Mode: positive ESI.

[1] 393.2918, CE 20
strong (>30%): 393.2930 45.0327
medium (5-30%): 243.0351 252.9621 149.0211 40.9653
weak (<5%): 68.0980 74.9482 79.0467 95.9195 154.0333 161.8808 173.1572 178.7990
Tentative composition C22H42NaO4+. A better scan would help confirm this. Retention time: 1211 s.

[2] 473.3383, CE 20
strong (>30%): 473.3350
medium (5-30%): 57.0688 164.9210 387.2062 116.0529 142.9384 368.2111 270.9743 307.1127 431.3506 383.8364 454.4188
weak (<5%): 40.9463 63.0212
Low-mass fragments fit 57.0688 C4H9+. Formula: undetermined. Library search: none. Retention time: 1209 s.

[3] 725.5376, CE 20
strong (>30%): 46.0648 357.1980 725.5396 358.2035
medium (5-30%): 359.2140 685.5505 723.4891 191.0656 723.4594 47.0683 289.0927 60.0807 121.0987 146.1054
Low-mass fragments fit 60.0807 C3H10N+, 46.0648 C2H8N+. Formula: undetermined. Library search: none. Retention time: 1211 s.

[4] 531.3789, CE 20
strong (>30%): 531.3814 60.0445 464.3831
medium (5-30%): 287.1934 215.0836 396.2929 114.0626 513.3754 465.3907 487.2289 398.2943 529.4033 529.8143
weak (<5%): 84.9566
Low-mass fragments fit 60.0445 C2H6NO+. Formula: undetermined. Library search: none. Retention time: 1208 s.

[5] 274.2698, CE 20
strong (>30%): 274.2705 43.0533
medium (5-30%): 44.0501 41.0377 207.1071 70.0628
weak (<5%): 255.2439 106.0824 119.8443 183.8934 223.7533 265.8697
Ion C16H36NO2+, likely [M+H]+ of C16H35NO2; structure open. A better scan would help confirm this. Retention time: 1210 s.
Assigned peaks: 41.0377 = C3H5+; 43.0533 = C3H7+; 44.0501 = C2H6N+; 274.2705 = precursor

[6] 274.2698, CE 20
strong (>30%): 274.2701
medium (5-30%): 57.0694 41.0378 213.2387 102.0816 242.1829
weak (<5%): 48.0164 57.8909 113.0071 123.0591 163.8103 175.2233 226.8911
Composition C16H36NO2+; not identified further. A better scan would help confirm this. Retention time: 1209 s.
Assigned peaks: 41.0378 = C3H5+; 57.0694 = C4H9+; 274.2701 = precursor

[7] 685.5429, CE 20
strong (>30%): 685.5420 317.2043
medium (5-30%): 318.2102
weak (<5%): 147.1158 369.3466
Ion C45H74NaO3+, likely [M+Na]+ of C45H74O3; structure open. Retention time: 1211 s.
Assigned peaks: 317.2043 = C18H30NaO3+; 685.5420 = precursor

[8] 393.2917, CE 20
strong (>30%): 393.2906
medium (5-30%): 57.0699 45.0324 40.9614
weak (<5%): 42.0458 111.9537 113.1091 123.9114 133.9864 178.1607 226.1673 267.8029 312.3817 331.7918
Tentative composition C22H42NaO4+. A better scan would help confirm this. Retention time: 1209 s.

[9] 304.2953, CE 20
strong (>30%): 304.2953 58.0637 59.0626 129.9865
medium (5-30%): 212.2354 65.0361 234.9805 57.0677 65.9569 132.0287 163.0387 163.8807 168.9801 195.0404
Tentative composition C21H38N+. A better scan would help confirm this. Retention time: 1210 s.

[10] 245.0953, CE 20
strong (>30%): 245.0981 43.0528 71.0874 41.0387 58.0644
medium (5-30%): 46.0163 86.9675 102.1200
Low-mass fragments fit 58.0644 C3H8N+, 43.0528 C3H7+, 41.0387 C3H5+. Formula: undetermined. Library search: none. Retention time: 1209 s.

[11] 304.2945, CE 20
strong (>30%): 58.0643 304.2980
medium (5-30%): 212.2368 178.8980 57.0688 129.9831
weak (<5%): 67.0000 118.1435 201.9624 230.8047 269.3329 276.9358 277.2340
[M]+ of C21H38N: Benzododecinium, CCCCCCCCCCCC[N+](C)(C)Cc1ccccc1, or an isomer much like it. Class: Benzene and substituted derivatives. A better scan would help confirm this. Retention time: 1211 s.
Assigned peaks: 57.0688 = C4H9+; 58.0643 = C3H8N+; 212.2368 = C14H30N+ (C7H8 lost); 304.2980 = precursor
Structure candidates for C21H38N [M]+, most likely first: Benzododecinium, CCCCCCCCCCCC[N+](C)(C)Cc1ccccc1 (0.92); something else (0.08)

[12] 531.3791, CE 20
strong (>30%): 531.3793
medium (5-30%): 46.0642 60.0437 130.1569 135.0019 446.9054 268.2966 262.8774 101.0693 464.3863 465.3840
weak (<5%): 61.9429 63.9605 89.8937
Low-mass fragments fit 130.1569 C8H20N+, 101.0693 C4H9N2O+, 60.0437 C2H6NO+, 46.0642 C2H8N+. Formula: undetermined. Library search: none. Retention time: 1210 s.

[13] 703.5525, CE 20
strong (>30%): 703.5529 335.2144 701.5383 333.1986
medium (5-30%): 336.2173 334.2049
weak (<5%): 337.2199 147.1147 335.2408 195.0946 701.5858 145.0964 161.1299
Ion C45H76NaO4+, likely [M+Na]+ of C45H76O4; structure open. A better scan would help confirm this. Retention time: 1211 s.
Assigned peaks: 333.1986 = C18H30NaO4+; 335.2144 = C18H32NaO4+; 703.5529 = precursor

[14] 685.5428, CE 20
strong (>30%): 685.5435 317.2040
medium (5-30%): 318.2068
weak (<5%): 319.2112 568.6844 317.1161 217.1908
Ion C45H74NaO3+, likely [M+Na]+ of C45H74O3; structure open. Class: Steroids and steroid derivatives. Retention time: 1210 s.
Assigned peaks: 317.2040 = C18H30NaO3+; 685.5435 = precursor

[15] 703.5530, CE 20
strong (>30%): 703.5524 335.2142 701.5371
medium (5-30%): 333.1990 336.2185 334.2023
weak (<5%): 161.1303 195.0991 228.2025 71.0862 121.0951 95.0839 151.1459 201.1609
Ion C45H76NaO4+, likely [M+Na]+ of C45H76O4; structure open. A better scan would help confirm this. Retention time: 1210 s.
Assigned peaks: 333.1990 = C18H30NaO4+; 335.2142 = C18H32NaO4+; 703.5524 = precursor

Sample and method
Organism: Homo sapiens
Instrument: Bruker TIMS tof MS
Run details: extract: untreated raw urine; material: urine; chromatography: Reversed phase; Bruker Intensity Solo 1.8 C18-2 (2.1 × 100 mm 1.8 μm 90 Å); sample source: Urine; factor: Metabolite peak Area
Dataset: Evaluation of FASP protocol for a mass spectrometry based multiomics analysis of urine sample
